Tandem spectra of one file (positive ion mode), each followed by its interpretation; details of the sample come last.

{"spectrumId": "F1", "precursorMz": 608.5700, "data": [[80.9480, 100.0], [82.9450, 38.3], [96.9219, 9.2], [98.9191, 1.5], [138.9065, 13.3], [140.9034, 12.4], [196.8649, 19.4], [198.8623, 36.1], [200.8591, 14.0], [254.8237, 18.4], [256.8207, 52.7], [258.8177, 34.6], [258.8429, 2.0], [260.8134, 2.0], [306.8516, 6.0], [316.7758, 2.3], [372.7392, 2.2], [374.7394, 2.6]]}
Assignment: Likely inorganic or metal-containing ion. Retention 0.6 min.

{"spectrumId": "F2", "precursorMz": 275.1100, "z": "1+", "data": [[157.1019, 0.6], [201.0909, 0.6], [217.1051, 7.6, "C8H18NaO5+ (loss of C2H2O2)"], [257.0920, 1.3], [257.1309, 2.0], [275.1104, 100.0, "C10H20NaO7+ precursor"]]}
Assignment: Best ion formula, uncertain: C10H20NaO7+. Retention 2.5 min.

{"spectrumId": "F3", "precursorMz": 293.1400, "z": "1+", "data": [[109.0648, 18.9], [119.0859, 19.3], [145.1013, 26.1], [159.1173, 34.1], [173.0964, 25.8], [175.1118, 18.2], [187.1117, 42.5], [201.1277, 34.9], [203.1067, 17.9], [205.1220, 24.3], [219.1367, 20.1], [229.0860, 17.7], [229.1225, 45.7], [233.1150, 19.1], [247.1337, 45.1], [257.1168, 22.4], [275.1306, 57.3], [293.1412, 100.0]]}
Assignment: Losses from the precursor: H2O to 275.1306, CH2O2 to 247.1337. Small ions: 159.1173 C12H15+, 119.0859 C9H11+, 109.0648 C7H9O+. No confident formula. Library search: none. Retention 5.1 min.

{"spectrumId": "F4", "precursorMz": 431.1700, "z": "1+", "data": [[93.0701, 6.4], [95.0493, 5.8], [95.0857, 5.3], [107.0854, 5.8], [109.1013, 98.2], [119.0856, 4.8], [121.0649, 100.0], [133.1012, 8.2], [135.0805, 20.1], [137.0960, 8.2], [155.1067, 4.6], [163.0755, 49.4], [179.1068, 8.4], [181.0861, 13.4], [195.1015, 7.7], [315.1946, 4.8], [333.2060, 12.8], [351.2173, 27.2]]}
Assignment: Tentative formulas, best first: C23H27O8+ 0.84. Under C23H27O8+: fragment formulas: 315.1946 C20H27O3+, 195.1015 C11H15O3+, 181.0861 C10H13O3+, 179.1068 C11H15O2+, 163.0755 C10H11O2+, 155.1067 C9H15O2+, 137.0960 C9H13O+, 135.0805 C9H11O+, 133.1012 C10H13+, 121.0649 C8H9O+, 119.0856 C9H11+, 109.1013 C8H13+, 107.0854 C8H11+, 95.0857 C7H11+, 95.0493 C6H7O+, 93.0701 C7H9+. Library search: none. Retention 6.4 min.

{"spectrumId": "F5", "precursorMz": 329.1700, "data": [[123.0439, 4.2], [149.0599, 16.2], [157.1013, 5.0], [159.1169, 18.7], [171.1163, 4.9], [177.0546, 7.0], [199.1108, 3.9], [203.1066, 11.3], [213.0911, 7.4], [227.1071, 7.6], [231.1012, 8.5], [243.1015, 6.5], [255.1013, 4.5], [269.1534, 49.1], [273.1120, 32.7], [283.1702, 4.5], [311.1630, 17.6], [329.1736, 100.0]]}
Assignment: Reads as calcium adduct ion (CaC15H31NO2S+). Retention 6.7 min.

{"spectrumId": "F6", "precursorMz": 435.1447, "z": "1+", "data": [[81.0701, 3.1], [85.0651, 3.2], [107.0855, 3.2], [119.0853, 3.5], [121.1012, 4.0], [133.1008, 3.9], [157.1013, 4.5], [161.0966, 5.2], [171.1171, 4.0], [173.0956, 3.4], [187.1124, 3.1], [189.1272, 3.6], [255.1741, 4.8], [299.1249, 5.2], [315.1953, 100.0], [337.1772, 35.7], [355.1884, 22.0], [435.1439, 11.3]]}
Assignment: Likely formula C20H28O7S ([M+Na]+, ion C20H28NaO7S+). Retention 7.8 min.

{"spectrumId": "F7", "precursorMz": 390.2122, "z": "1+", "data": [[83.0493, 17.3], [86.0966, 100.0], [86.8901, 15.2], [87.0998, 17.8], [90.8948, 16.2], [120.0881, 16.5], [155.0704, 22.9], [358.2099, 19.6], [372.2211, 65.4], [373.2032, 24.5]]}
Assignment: Best ion formula, uncertain: C18H32NO8+. Retention 8.1 min.

{"spectrumId": "F8", "precursorMz": 477.2249, "z": "1+", "data": [[79.0545, 33.3, "C6H7+"], [81.0701, 20.4, "C6H9+"], [91.0543, 47.9, "C7H7+"], [93.0700, 34.1, "C7H9+"], [95.0856, 16.0, "C7H11+"], [98.9844, 10.2, "H4O4P+"], [105.0700, 31.6, "C8H9+"], [107.0856, 13.8, "C8H11+"], [119.0857, 13.2, "C9H11+"], [121.1012, 14.0, "C9H13+"], [131.0856, 11.4, "C10H11+"], [133.1012, 28.7, "C10H13+"], [135.1171, 8.3, "C10H15+"], [145.1013, 9.0], [147.1170, 10.6, "C11H15+"], [171.1167, 7.3, "C13H15+"], [213.1641, 11.3, "C16H21+"], [305.2107, 100.0, "C19H29O3+"]]}
Assignment: Probably LPG 16:4, C22H37O9P, as [M+H]+. Retention 8.6 min.

{"spectrumId": "F9", "precursorMz": 463.2459, "z": "1+", "data": [[81.0699, 36.7, "C6H9+"], [83.0857, 8.4, "C6H11+"], [91.0544, 8.1, "C7H7+"], [93.0701, 16.5, "C7H9+"], [95.0855, 29.7, "C7H11+"], [98.9845, 18.3, "H4O4P+"], [107.0857, 15.0, "C8H11+"], [109.1014, 21.8, "C8H13+"], [119.0856, 12.9, "C9H11+"], [121.1013, 14.2, "C9H13+"], [123.1167, 6.4, "C9H15+"], [155.0105, 66.1, "C3H8O5P+"], [217.1956, 12.6, "C16H25+"], [235.2051, 14.0, "C16H27O+"], [309.2420, 100.0, "C19H33O3+"], [445.2364, 16.6, "C22H38O7P+ (loss of H2O)"], [447.3499, 6.8], [463.2524, 8.0]]}
Assignment: Best ion formula, uncertain: C22H40O8P+. Retention 9.6 min.

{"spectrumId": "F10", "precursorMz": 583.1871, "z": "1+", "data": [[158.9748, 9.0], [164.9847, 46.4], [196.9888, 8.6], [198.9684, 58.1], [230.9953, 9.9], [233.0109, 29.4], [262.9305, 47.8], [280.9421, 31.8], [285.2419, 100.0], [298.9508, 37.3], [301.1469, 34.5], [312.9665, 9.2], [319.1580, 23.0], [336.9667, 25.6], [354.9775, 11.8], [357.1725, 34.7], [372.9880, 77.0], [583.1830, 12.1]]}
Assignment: No confident formula. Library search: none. Retention 9.7 min.

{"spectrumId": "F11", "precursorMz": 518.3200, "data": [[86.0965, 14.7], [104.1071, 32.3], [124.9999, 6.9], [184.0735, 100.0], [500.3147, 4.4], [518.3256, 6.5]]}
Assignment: Small ions: 104.1071 C5H14NO+, 86.0965 C5H12N+. Tentative formulas, best first: C24H50NNaO7P+ 0.13. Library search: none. Retention 9.8 min.

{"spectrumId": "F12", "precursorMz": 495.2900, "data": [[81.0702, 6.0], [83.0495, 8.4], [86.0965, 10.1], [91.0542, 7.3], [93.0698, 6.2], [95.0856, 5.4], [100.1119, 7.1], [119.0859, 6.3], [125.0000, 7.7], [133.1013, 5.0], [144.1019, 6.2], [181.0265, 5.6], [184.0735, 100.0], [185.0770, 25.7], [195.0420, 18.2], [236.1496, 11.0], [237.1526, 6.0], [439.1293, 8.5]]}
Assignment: Small ions: 144.1019 C7H14NO2+, 119.0859 C9H11+, 100.1119 C6H14N+, 95.0856 C7H11+, 93.0698 C7H9+, 91.0542 C7H7+, 86.0965 C5H12N+, 83.0495 C5H7O+, 81.0702 C6H9+. No confident formula. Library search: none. Retention 9.8 min.

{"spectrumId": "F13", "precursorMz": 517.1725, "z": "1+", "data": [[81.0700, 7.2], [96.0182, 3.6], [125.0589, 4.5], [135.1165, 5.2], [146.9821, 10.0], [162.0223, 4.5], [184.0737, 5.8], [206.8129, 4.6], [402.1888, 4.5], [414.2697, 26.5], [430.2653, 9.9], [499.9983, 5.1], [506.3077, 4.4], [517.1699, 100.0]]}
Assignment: Small ions: 135.1165 C10H15+, 81.0700 C6H9+. No confident formula. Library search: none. Retention 9.8 min.

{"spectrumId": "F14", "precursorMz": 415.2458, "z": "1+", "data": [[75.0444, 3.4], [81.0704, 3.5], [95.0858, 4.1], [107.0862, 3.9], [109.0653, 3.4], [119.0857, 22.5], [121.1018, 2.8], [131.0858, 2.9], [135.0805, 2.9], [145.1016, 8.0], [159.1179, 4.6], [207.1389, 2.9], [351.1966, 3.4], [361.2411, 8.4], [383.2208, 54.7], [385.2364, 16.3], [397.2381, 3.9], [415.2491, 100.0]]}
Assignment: Losses from the precursor: CH2O to 385.2364, CH4O to 383.2208. Small ions: 135.0805 C9H11O+, 131.0858 C10H11+, 119.0857 C9H11+, 109.0653 C7H9O+, 95.0858 C7H11+, 81.0704 C6H9+, 75.0444 C3H7O2+. No confident formula. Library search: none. Retention 9.9 min.

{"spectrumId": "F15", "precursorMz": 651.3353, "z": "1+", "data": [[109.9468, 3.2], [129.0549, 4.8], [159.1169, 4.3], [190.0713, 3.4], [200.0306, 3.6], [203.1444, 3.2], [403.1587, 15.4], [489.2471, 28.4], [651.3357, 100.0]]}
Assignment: Small ions: 159.1169 C12H15+, 129.0549 C6H9O3+. No confident formula. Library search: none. Retention 10.0 min.

{"spectrumId": "F16", "precursorMz": 305.2678, "z": "1+", "data": [[83.0857, 86.6, "C6H11+"], [85.1013, 44.4, "C6H13+"], [90.9770, 16.0], [91.0540, 100.0, "C7H7+"], [92.0573, 15.9], [93.0698, 21.9, "C7H9+"], [109.1012, 22.6, "C8H13+"], [121.1013, 14.5, "C9H13+"], [125.1327, 85.0, "C9H17+"], [185.0114, 18.5], [185.1905, 64.8, "C12H25O+"], [189.0053, 51.2], [203.0206, 19.4], [213.2399, 18.4], [225.0420, 16.5], [237.0414, 17.1], [243.2319, 18.5, "C15H31O2+ (loss of C2H6O2)"], [245.1537, 15.7]]}
Assignment: Tentatively 2-[2-(2-undecoxyethoxy)ethoxy]ethanol, CCCCCCCCCCCOCCOCCOCCO or a related isomer (C17H36O4, [M+H]+). A better scan would help confirm this. Retention 10.4 min.
Ranked candidates for C17H36O4 [M+H]+: 0.51 2-[2-(2-undecoxyethoxy)ethoxy]ethanol, CCCCCCCCCCCOCCOCCOCCO | 0.49 other

{"spectrumId": "F17", "precursorMz": 550.4310, "z": "1+", "data": [[75.0443, 29.9, "C3H7O2+"], [83.0857, 13.5, "C6H11+"], [85.0285, 63.8, "C4H5O2+"], [85.1013, 7.2, "C6H13+"], [91.0390, 63.5, "C3H7O3+"], [93.0547, 100.0, "C3H9O3+"], [97.0285, 33.6, "C5H5O2+"], [97.1014, 13.9, "C7H13+"], [99.0442, 2.4], [103.0390, 2.9], [111.1168, 11.4, "C8H15+"], [115.0390, 2.5], [127.0390, 43.0, "C6H7O3+"], [145.0496, 65.3, "C6H9O4+"], [163.0601, 86.6, "C6H11O5+"], [255.1076, 9.6, "C9H19O8+"], [447.3484, 10.8, "C28H47O4+"], [448.3465, 2.1]]}
Assignment: Likely formula C29H56O8 ([M+NH4]+, ion C29H60NO8+). Retention 11.2 min.
Ranked candidates for C29H56O8 [M+NH4]+: 0.16 CC(=CCOCC(O)COC1OC(CO)C(O)C(O)C1O)CCCC(C)CCCC(C)CCCC(C)C (in silico) | 0.04 CC(=CCOCC(CO)OC1OC(CO)C(O)C(O)C1O)CCCC(C)CCCC(C)CCCC(C)C (in silico) | 0.80 other

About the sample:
Source given for the study: environmental samples
Mass spectrometer: Q Exactive
This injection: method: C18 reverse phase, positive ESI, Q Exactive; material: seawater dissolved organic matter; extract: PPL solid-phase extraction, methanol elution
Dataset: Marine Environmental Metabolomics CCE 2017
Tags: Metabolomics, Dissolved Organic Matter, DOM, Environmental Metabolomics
